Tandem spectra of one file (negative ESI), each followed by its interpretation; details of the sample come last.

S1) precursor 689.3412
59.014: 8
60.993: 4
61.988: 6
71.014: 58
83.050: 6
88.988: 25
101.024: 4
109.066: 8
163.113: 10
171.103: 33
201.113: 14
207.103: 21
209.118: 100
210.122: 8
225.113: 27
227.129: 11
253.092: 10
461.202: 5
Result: Ion formula probably C33H53O15-. (p = 0.81). Collision energy 27.5.
Peak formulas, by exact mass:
59.014 = C2H3O2-
60.993 = CHO3-
71.014 = C3H3O2-
83.050 = C5H7O-
88.988 = C2HO4-
101.024 = C4H5O3-
109.066 = C7H9O-
163.113 = C11H15O-
171.103 = C9H15O3-
201.113 = C10H17O4-
207.103 = C12H15O3-
209.118 = C12H17O3-
225.113 = C12H17O4-
227.129 = C12H19O4-
253.092 = C9H17O8-
461.202 = C21H33O11-

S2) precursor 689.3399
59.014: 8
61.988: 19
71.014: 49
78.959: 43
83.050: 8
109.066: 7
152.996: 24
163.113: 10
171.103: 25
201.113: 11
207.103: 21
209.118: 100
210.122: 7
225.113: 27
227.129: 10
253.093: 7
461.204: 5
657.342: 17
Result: Ion formula probably C33H53O15-. (p = 0.59). Collision energy 27.5.
Peak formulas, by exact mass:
59.014 = C2H3O2-
71.014 = C3H3O2-
83.050 = C5H7O-
109.066 = C7H9O-
163.113 = C11H15O-
171.103 = C9H15O3-
201.113 = C10H17O4-
207.103 = C12H15O3-
209.118 = C12H17O3-
225.113 = C12H17O4-
227.129 = C12H19O4-
253.093 = C9H17O8-
461.204 = C21H33O11-

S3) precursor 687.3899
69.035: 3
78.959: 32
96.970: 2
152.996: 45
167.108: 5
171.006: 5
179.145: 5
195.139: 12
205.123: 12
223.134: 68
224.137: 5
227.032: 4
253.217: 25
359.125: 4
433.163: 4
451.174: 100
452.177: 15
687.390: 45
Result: Ion C35H60O11P-, likely [M-H]- of C35H61O11P; structure open. Class: Glycerophospholipids. (p = 0.93). Collision energy 27.5.
Peak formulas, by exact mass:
78.959 = O3P-
152.996 = C3H6O5P-
167.108 = C10H15O2-
171.006 = C3H8O6P-
179.145 = C12H19O-
195.139 = C12H19O2-
205.123 = C13H17O2-
223.134 = C13H19O3-
253.217 = C16H29O2-
451.174 = C19H32O10P-
687.390 = C35H60O11P- (precursor)

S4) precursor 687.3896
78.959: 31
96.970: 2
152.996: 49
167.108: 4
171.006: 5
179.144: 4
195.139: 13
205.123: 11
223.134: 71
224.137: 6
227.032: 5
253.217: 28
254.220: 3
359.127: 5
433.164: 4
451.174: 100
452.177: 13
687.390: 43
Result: Ion C35H60O11P-, likely [M-H]- of C35H61O11P; structure open. Class: Glycerophospholipids. (p = 0.93). Collision energy 27.5.
Peak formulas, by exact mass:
78.959 = O3P-
152.996 = C3H6O5P-
171.006 = C3H8O6P-
195.139 = C12H19O2-
205.123 = C13H17O2-
223.134 = C13H19O3-
227.032 = C6H12O7P-
253.217 = C16H29O2-
359.127 = C16H24O7P-
433.164 = C19H30O9P-
451.174 = C19H32O10P-
687.390 = C35H60O11P- (precursor)

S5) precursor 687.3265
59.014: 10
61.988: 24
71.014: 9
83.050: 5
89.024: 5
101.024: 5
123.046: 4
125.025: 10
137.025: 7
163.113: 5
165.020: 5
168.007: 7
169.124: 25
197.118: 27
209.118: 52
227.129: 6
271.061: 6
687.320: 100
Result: Ion formula probably C33H51O15-. (p = 0.81). Collision energy 27.5.
Peak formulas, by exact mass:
59.014 = C2H3O2-
71.014 = C3H3O2-
83.050 = C5H7O-
89.024 = C3H5O3-
101.024 = C4H5O3-
123.046 = C7H7O2-
125.025 = C6H5O3-
137.025 = C7H5O3-
163.113 = C11H15O-
165.020 = C8H5O4-
168.007 = C7H4O5-•
169.124 = C10H17O2-
197.118 = C11H17O3-
209.118 = C12H17O3-
227.129 = C12H19O4-
271.061 = C15H11O5-
687.320 = C33H51O15- (precursor)

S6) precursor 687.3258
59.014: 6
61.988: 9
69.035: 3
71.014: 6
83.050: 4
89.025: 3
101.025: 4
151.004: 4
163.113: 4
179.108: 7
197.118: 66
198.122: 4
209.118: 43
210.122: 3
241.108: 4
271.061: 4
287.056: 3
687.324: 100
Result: Ion formula probably C33H51O15-. (p = 0.86). Collision energy 27.5.
Peak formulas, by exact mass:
59.014 = C2H3O2-
69.035 = C4H5O-
71.014 = C3H3O2-
83.050 = C5H7O-
89.025 = C3H5O3-
101.025 = C4H5O3-
163.113 = C11H15O-
179.108 = C11H15O2-
197.118 = C11H17O3-
209.118 = C12H17O3-
241.108 = C12H17O5-
271.061 = C15H11O5-
287.056 = C15H11O6-
687.324 = C33H51O15- (precursor)

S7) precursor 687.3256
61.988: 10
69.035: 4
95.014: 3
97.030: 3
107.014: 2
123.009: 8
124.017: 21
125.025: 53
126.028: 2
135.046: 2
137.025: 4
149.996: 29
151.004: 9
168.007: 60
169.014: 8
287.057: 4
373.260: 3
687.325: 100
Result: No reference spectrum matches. No formula scored well. Fragments with one fitting formula: 125.025 C6H5O3-, 69.035 C4H5O-. Collision energy 27.5.

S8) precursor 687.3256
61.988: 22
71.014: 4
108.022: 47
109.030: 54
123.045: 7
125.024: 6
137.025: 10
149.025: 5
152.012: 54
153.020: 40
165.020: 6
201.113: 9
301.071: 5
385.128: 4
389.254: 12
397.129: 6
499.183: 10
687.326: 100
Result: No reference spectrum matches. No formula scored well. Fragments with one fitting formula: 125.024 C6H5O3-, 123.045 C7H7O2-, 109.030 C6H5O2-, 71.014 C3H3O2-. Collision energy 27.5.

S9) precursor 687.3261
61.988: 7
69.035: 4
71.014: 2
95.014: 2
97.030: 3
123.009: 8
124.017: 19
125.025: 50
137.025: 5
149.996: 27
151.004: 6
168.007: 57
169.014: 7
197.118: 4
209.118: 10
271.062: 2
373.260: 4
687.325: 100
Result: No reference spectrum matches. No formula scored well. Fragments with one fitting formula: 125.025 C6H5O3-, 97.030 C5H5O2-, 69.035 C4H5O-. Collision energy 27.5.

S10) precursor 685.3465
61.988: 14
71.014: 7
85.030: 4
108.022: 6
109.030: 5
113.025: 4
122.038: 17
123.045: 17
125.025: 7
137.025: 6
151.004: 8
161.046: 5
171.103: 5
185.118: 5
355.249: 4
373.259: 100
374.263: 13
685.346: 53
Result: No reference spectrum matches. No formula scored well. Fragments with one fitting formula: 171.103 C9H15O3-, 161.046 C6H9O5-, 125.025 C6H5O3-, 123.045 C7H7O2-, 71.014 C3H3O2-. Collision energy 27.5.

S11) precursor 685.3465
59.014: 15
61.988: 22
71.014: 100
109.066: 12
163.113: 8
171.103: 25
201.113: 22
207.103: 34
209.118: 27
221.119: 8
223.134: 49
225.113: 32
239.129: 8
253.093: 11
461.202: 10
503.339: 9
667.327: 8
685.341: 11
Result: Ion formula probably C34H53O14-. (p = 0.81). Collision energy 27.5.
Peak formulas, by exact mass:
59.014 = C2H3O2-
71.014 = C3H3O2-
109.066 = C7H9O-
163.113 = C11H15O-
171.103 = C9H15O3-
201.113 = C10H17O4-
207.103 = C12H15O3-
209.118 = C12H17O3-
221.119 = C13H17O3-
223.134 = C13H19O3-
225.113 = C12H17O4-
239.129 = C13H19O4-
253.093 = C9H17O8-
461.202 = C21H33O11-
503.339 = C30H47O6-
685.341 = C34H53O14- (precursor)

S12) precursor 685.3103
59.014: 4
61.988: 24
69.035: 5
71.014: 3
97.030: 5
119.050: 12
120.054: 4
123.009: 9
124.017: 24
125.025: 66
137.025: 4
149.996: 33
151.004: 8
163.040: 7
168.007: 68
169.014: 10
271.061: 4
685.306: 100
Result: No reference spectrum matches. No formula scored well. Fragments with one fitting formula: 125.025 C6H5O3-, 97.030 C5H5O2-, 71.014 C3H3O2-, 69.035 C4H5O-, 59.014 C2H3O2-. Collision energy 27.5.

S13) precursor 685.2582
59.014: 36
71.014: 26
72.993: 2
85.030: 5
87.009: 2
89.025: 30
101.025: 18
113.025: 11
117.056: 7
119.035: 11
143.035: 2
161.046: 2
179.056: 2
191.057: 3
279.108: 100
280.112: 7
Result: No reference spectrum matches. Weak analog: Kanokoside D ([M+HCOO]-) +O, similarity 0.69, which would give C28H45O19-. Ranked ion formulas (unconfirmed): C27H46N2O16P- 0.10. Fragments with one fitting formula: 119.035 C4H7O4-, 117.056 C5H9O3-, 113.025 C5H5O3-, 101.025 C4H5O3-, 89.025 C3H5O3-, 85.030 C4H5O2-, 71.014 C3H3O2-, 59.014 C2H3O2-. Possible markers: 89.025 (lactate). Collision energy 27.5.

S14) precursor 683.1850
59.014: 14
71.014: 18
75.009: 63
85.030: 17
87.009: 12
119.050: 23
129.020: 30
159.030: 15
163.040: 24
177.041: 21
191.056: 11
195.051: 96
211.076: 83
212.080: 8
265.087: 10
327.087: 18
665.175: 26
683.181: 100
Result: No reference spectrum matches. Ranked ion formulas (unconfirmed): C27H39O18S- 0.16. Losses from the precursor: H2O to 665.175. Fragments with one fitting formula: 159.030 C6H7O5-, 129.020 C5H5O4-, 87.009 C3H3O3-, 85.030 C4H5O2-, 75.009 C2H3O3-, 71.014 C3H3O2-, 59.014 C2H3O2-. Collision energy 27.5.

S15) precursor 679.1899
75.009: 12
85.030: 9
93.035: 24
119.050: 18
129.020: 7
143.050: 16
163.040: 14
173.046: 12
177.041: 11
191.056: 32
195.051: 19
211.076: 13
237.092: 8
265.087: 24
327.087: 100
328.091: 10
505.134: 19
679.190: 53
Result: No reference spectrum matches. No formula scored well. Fragments with one fitting formula: 173.046 C7H9O5-, 129.020 C5H5O4-, 93.035 C6H5O-, 85.030 C4H5O2-, 75.009 C2H3O3-. Possible markers: 93.035 (phenolate). Collision energy 27.5.

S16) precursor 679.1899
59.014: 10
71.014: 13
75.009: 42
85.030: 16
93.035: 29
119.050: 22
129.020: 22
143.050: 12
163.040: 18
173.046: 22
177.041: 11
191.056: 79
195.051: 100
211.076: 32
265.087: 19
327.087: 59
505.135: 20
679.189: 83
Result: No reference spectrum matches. No formula scored well. Fragments with one fitting formula: 129.020 C5H5O4-, 93.035 C6H5O-, 85.030 C4H5O2-, 75.009 C2H3O3-, 71.014 C3H3O2-, 59.014 C2H3O2-. Possible markers: 93.035 (phenolate). Collision energy 27.5.

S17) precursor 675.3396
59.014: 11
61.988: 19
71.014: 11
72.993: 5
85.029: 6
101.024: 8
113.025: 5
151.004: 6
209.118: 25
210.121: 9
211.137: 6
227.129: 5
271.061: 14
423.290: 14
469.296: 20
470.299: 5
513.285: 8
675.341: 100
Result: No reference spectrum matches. Ranked ion formulas (unconfirmed): C37H47N4O8- 0.11. Fragments with one fitting formula: 113.025 C5H5O3-, 101.024 C4H5O3-, 85.029 C4H5O2-, 72.993 C2HO3-, 71.014 C3H3O2-, 59.014 C2H3O2-. Possible markers: 113.025 (hexuronic acid or hexose fragment). Collision energy 27.5.

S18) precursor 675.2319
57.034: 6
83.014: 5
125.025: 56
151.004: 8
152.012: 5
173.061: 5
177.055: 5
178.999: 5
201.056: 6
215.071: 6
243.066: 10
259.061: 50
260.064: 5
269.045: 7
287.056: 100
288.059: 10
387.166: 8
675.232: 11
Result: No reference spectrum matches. Ranked ion formulas (unconfirmed): C26H43O20- 0.24. Fragments with one fitting formula: 125.025 C6H5O3-, 57.034 C3H5O-. Collision energy 27.5.

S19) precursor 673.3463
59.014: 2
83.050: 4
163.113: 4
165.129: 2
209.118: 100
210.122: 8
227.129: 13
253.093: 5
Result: Probably MGDG 24:4;O4, C33H54O14, as [M-H]-. (p = 0.75). Collision energy 27.5.
Peak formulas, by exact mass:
83.050 = C5H7O-
209.118 = C12H17O3-
227.129 = C12H19O4-
253.093 = C9H17O8-

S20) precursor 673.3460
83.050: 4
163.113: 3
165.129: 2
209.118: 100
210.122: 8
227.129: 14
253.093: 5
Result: Probably MGDG 24:4;O4, C33H54O14, as [M-H]-. (p = 0.75). Collision energy 27.5.
Peak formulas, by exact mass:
209.118 = C12H17O3-
227.129 = C12H19O4-
253.093 = C9H17O8-

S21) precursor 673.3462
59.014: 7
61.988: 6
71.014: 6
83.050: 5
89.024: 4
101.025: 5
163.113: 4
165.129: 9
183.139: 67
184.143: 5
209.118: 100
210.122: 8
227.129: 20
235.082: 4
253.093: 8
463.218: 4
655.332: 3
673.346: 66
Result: Tentatively the lipid MGDG 24:4;O4 (C33H54O14, [M-H]-). (p = 0.56). Collision energy 27.5.
Peak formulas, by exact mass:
59.014 = C2H3O2-
71.014 = C3H3O2-
83.050 = C5H7O-
101.025 = C4H5O3-
163.113 = C11H15O-
165.129 = C11H17O-
183.139 = C11H19O2-
209.118 = C12H17O3-
227.129 = C12H19O4-
253.093 = C9H17O8-
463.218 = C21H35O11-
673.346 = C33H53O14- (precursor)

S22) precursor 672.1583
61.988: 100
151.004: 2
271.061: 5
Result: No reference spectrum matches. Ranked ion formulas (unconfirmed): C31H30NO16- 0.44. Collision energy 27.5.

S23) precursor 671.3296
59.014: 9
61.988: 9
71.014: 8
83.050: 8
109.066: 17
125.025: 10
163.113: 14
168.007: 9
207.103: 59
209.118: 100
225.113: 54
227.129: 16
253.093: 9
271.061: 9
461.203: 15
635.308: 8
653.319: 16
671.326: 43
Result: Ion C33H51O14-, likely [M-H]- of C33H52O14; structure open. (p = 0.80). Collision energy 27.5.
Peak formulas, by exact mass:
59.014 = C2H3O2-
71.014 = C3H3O2-
83.050 = C5H7O-
109.066 = C7H9O-
125.025 = C6H5O3-
163.113 = C11H15O-
207.103 = C12H15O3-
209.118 = C12H17O3-
225.113 = C12H17O4-
227.129 = C12H19O4-
253.093 = C9H17O8-
271.061 = C15H11O5-
461.203 = C21H33O11-
635.308 = C33H47O12- loss of 2 H2O
653.319 = C33H49O13- loss of H2O
671.326 = C33H51O14- (precursor)

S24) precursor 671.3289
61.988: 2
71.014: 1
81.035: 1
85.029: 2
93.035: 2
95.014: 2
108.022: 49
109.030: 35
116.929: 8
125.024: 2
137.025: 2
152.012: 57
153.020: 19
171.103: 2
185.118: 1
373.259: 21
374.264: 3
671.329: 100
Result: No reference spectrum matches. Ranked ion formulas (unconfirmed): C33H51O14- 0.64. Top candidate: [M-H]- of C33H52O14. Under C33H51O14-: fragment formulas: 373.259 C20H37O6-, 153.020 C7H5O4-, 137.025 C7H5O3-, 109.030 C6H5O2-. Collision energy 27.5.

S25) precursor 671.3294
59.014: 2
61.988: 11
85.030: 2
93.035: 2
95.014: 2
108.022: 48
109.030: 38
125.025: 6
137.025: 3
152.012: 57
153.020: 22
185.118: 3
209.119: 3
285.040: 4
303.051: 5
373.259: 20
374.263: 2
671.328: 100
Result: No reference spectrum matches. No formula scored well. Fragments with one fitting formula: 125.025 C6H5O3-, 109.030 C6H5O2-. Collision energy 27.5.
